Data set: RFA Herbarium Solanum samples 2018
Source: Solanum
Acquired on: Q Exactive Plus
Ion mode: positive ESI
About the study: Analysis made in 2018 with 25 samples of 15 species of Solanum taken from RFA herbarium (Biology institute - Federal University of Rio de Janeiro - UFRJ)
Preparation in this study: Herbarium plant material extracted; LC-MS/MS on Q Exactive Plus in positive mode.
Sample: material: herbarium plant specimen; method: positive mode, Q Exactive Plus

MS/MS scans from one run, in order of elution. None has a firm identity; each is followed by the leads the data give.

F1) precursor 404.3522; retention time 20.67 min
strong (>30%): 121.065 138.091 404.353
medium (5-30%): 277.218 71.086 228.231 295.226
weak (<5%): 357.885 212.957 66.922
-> C26H46NO2+; most likely C26H45NO2 as [M+H]+. No structure assigned.
Assigned peaks: 71.086 C5H11+ | 121.065 C8H9O+ | 138.091 C8H12NO+ | 228.231 C14H30NO+ (C12H16O lost) | 404.353 C26H46NO2+ precursor

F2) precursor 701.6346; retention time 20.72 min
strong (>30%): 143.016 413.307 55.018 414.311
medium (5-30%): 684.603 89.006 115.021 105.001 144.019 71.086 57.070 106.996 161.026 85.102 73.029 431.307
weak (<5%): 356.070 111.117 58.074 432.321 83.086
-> By mass alone: 85.102 C6H13+, 73.029 C3H5O2+, 71.086 C5H11+.

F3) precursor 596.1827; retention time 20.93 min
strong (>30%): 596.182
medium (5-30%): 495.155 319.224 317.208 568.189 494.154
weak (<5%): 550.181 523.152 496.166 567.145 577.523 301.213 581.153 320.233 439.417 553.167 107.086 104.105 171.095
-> Neutral losses: CO to 568.189. By mass alone: 107.086 C8H11+.

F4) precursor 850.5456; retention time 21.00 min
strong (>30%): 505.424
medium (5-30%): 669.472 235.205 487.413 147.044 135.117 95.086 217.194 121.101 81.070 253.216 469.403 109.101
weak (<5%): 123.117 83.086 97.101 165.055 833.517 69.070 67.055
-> By mass alone: 135.117 C10H15+, 121.101 C9H13+, 109.101 C8H13+, 95.086 C7H11+, 81.070 C6H9+.

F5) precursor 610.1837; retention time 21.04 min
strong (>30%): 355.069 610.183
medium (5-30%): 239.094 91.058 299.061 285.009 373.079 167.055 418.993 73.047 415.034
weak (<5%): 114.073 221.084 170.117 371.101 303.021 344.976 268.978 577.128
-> Reads as siloxane background ion.

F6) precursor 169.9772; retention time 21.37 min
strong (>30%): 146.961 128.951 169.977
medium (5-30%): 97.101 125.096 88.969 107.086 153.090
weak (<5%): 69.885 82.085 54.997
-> Reads as inorganic or metal-containing ion.

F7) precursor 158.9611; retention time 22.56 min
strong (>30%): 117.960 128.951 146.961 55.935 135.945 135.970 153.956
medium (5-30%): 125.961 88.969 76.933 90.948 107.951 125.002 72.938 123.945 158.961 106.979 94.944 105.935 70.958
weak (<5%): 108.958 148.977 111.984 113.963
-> Reads as inorganic or metal-containing ion.
